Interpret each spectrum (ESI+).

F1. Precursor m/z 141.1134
56.9427	2
58.0656	6	C3H8N+ (loss of C3H5N3)
69.0450	3	C3H5N2+ (loss of C3H8N2)
71.0606	5	C3H7N2+ (loss of C3H6N2)
72.9373	8
74.0966	9	C4H12N+ (loss of C2HN3)
75.1000	1
85.0761	29	C4H9N2+ (loss of C2H4N2)
86.0794	1
90.9476	5
95.0855	1
98.0712	18	C4H8N3+ (loss of C2H5N)
108.9582	1
112.0869	48	C5H10N3+ (loss of CH3N)
113.0904	2
113.9636	21
116.9716	2
118.9673	3
131.9742	8
141.1134	100	precursor
Annotation: Tentatively 1,3,5,7-tetrazatricyclo[5.1.1.13,5]decane, C1N2CN1CN1CN(C1)C2 or a related isomer (C6H12N4, [M+H]+). (p = 0.51). Retention time: 2.2 min.
Structure candidates for C6H12N4 [M+H]+, most likely first: Methenamine, C1N2CN3CN1CN(C2)C3, p=0.30; 1,3,5,7-tetrazatricyclo[5.1.1.13,5]decane, C1N2CN1CN1CN(C1)C2, p=0.08; other, p=0.62

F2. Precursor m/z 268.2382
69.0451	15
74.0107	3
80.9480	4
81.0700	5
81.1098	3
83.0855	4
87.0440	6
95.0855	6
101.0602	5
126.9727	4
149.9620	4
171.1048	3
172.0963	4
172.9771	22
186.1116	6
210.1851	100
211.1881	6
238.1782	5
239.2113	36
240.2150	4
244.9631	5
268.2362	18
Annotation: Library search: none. Tentative formulas, best first: C15H30N3O+ 0.18. Retention time: 2.2 min.

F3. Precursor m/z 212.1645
69.0452	12
69.0700	17	C5H9+
70.0654	14	C4H8N+
81.0699	48	C6H9+
83.0855	43	C6H11+
85.0762	16
86.0966	39	C5H12N+
88.0756	14	C4H10NO+
88.9526	100
93.0697	15	C7H9+
95.0855	29	C7H11+
97.0648	16	C6H9O+
97.1014	15	C7H13+
105.0336	28	C7H5O+
107.0854	30	C8H11+
109.1012	16	C8H13+
112.0869	13
121.1012	15	C9H13+ (loss of C3H9NO2)
129.0477	18
145.0428	58
147.9450	14
147.9897	32
149.0602	32
149.1327	40	C11H17+ (loss of CH5NO2)
166.1593	63	C11H20N+ (loss of CH2O2)
195.1319	16
197.1098	13
212.1646	49	precursor
Annotation: Ion formula probably C12H22NO2+. (p = 0.82). Retention time: 2.2 min.

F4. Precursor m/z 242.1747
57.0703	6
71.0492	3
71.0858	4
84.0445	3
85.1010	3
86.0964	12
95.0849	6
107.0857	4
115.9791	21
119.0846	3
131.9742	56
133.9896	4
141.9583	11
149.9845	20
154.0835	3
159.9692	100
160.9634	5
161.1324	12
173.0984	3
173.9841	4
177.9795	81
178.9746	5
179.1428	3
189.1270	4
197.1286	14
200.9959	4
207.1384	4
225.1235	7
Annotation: Ion formula probably C13H24NO3+. The call may need more than this one scan. Much of the strong signal is not assigned to this ion. Retention time: 2.2 min.

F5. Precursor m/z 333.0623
81.0699	2
105.0271	2
105.0335	4
147.9065	2
149.0597	100	C9H9O2+
150.0631	13
279.8619	2
333.0624	28	precursor
Annotation: [M+Na]+ of C12H14N4O4S, probably Sulfadimethoxine, COc1cc(NS(=O)(=O)c2ccc(N)cc2)nc(OC)n1. Another ion of the same compound would help confirm this. (p = 0.74). Retention time: 2.2 min.

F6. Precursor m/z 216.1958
55.0548	7	C4H7+
57.0703	8	C4H9+
58.0656	7
67.0545	6	C5H7+
69.0452	9
69.0702	29	C5H9+
80.9480	33
81.0701	11	C6H9+
83.0856	24	C6H11+
95.0856	9	C7H11+
97.0648	9	C6H9O+
97.1011	20	C7H13+
107.0853	26	C8H11+
121.1011	20	C9H13+ (loss of C3H13NO2)
125.0961	6
133.9270	31
135.1166	20	C10H15+ (loss of C2H11NO2)
139.1117	6	C9H15O+ (loss of C3H11NO)
151.9376	100
153.1275	6	C10H17O+ (loss of C2H9NO)
157.0260	8
163.1117	6
163.1483	42	C12H19+ (loss of 2 H2O + NH3)
169.9484	9
174.9541	5
181.1220	11
181.1582	28	C12H21O+ (loss of H2O + NH3)
193.0032	32
Annotation: The ion is C12H26NO2+. (p = 1.00). Retention time: 2.2 min.

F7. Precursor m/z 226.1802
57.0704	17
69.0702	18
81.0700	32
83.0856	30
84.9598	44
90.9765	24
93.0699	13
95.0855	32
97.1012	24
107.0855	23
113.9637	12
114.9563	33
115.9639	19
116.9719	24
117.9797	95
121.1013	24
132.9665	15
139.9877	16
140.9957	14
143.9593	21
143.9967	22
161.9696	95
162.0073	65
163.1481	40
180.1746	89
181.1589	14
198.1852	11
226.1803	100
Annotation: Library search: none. No formula scored well. Precursor loses CO to 198.1852, CH3NO to 181.1589, CH2O2 to 180.1746. Retention time: 2.2 min.

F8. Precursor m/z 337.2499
57.0705	2
67.0545	3
69.0450	100	C3H5N2+
69.0704	2
71.0860	4
81.0701	3
87.0441	3
87.9458	2
95.0854	3
97.0647	2
162.2101	3
337.2491	98	precursor
Annotation: C19H33N2O3+; most likely C19H32N2O3 as [M+H]+. No structure assigned. (p = 0.71). Retention time: 2.2 min.

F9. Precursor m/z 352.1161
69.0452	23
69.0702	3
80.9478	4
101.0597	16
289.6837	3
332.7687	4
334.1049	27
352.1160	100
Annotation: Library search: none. Tentative formulas, best first: C15H18N3O7+ 0.12. Precursor loses H2O to 334.1049. Retention time: 2.2 min.

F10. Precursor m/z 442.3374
57.0340	7	C3H5O+
59.0496	100	C3H7O+
60.0530	1
90.9767	3
99.0805	1
115.0752	5	C6H11O2+
117.0910	39	C6H13O2+
175.1330	11	C9H19O3+
233.1740	6	C12H25O4+
251.1859	1
425.3105	3
Annotation: [M+NH4]+ of C21H44O8, probably PPG (7), CC(O)COC(C)COC(C)COC(C)COC(C)COC(C)COC(C)CO. (p = 0.86). Retention time: 2.2 min.
Structure candidates for C21H44O8 [M+NH4]+, most likely first: PPG (7), CC(O)COC(C)COC(C)COC(C)COC(C)COC(C)COC(C)CO, p=0.86; CC(O)COCC(C)OCC(C)OCC(C)OCC(C)OCC(C)OCC(C)O, p=0.03; other, p=0.11

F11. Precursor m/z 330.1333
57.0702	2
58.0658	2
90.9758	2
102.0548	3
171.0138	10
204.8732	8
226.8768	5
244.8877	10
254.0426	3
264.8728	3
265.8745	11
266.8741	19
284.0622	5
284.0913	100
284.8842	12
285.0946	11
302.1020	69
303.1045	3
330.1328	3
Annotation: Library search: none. Tentative formulas, best first: C18H20NO5+ 0.58. If right, neutral C18H19NO5, [M+H]+. Assuming C18H20NO5+: assigned ions: 302.1020 C16H16NO5+, 284.0913 C16H14NO4+. Precursor loses C2H4 to 302.1020, C2H6O to 284.0913. Retention time: 2.2 min.

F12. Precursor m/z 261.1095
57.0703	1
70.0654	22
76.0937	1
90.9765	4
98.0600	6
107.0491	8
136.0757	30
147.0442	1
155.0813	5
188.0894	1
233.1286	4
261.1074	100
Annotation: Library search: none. Tentative formulas, best first: C10H17N2O6+ 0.09. Retention time: 2.3 min.

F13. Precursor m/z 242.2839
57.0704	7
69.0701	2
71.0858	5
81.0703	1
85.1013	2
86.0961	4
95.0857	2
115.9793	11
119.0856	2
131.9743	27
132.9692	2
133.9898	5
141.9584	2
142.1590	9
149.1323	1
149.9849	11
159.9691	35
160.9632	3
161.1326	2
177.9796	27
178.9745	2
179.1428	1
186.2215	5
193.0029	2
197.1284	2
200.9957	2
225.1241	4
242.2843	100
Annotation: The ion is C16H36N+. Much of the strong signal is not assigned to this ion. Retention time: 2.3 min.

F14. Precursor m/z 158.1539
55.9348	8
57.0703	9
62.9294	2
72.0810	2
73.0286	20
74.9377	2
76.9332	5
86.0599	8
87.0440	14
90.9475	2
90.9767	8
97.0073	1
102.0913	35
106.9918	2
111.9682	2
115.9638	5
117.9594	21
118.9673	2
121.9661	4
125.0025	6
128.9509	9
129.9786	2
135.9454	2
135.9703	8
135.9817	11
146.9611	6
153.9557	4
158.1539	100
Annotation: C9H20NO+; most likely C9H19NO as [M+H]+. No structure assigned. Retention time: 2.3 min.

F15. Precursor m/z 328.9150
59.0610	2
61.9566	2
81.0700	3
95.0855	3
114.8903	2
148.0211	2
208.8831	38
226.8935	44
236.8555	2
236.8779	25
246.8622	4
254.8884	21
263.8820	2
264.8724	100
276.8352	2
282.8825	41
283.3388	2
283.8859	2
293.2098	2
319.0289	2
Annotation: Reads as inorganic or metal-containing ion. (p = 0.80). Retention time: 2.3 min.

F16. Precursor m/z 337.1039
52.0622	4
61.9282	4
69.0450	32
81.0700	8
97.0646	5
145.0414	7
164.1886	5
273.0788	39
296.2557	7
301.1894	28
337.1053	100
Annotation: The ion is C18H18NaO5+. Another ion of the same compound would help confirm this. Retention time: 2.3 min.

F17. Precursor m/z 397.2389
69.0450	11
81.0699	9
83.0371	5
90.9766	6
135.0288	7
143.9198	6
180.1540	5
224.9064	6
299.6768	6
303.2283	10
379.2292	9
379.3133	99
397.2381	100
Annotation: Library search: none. No formula scored well. Retention time: 2.3 min.

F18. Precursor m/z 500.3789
57.0340	8	C3H5O+
59.0496	100	C3H7O+
60.0529	4
99.0804	1
101.0961	2
115.0754	6	C6H11O2+
117.0910	40	C6H13O2+
118.0940	3
140.0685	1
175.1328	15	C9H19O3+
233.1744	6	C12H25O4+
447.3460	4
483.3468	2
Annotation: [M+NH4]+ of C24H50O9, probably PPG (8), CC(O)COC(C)COC(C)COC(C)COC(C)COC(C)COC(C)COC(C)CO. (p = 0.72). Retention time: 2.3 min.
Structure candidates for C24H50O9 [M+NH4]+, most likely first: PPG (8), CC(O)COC(C)COC(C)COC(C)COC(C)COC(C)COC(C)COC(C)CO, p=0.72; CC(O)COC(C)COC(C)COC(C)COCC(C)OCC(C)OCC(C)OCC(C)O, p=0.06; other, p=0.22

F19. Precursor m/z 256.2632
55.0548	1	C4H7+
57.0704	15	C4H9+
67.0546	5	C5H7+
69.0702	5	C5H9+
71.0858	13	C5H11+
81.0699	12	C6H9+
83.0855	4	C6H11+
85.1012	5	C6H13+
89.0597	4
95.0856	14	C7H11+
97.1016	2	C7H13+
109.1011	9	C8H13+
111.1168	1	C8H15+
121.1009	1	C9H13+
123.1168	5	C9H15+
127.1116	3	C8H15O+
133.0859	2
137.0960	2
140.0681	4
141.1271	4	C9H17O+
151.1481	2
155.1427	4	C10H19O+
195.1380	9
196.1405	6
238.2528	2	C16H32N+ (loss of H2O)
239.1473	3
239.2356	2	C16H31O+ (loss of NH3)
256.2633	100	precursor
Annotation: C16H34NO+; most likely C16H33NO as [M+H]+. No structure assigned. (p = 0.84). Retention time: 2.3 min.

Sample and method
Acquired on: Q Exactive
Study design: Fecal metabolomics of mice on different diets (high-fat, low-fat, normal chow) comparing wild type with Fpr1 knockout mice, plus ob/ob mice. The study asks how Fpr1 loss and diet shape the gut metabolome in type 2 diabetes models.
Sample: run type: blank
Study: SEED - Fpr1
MassIVE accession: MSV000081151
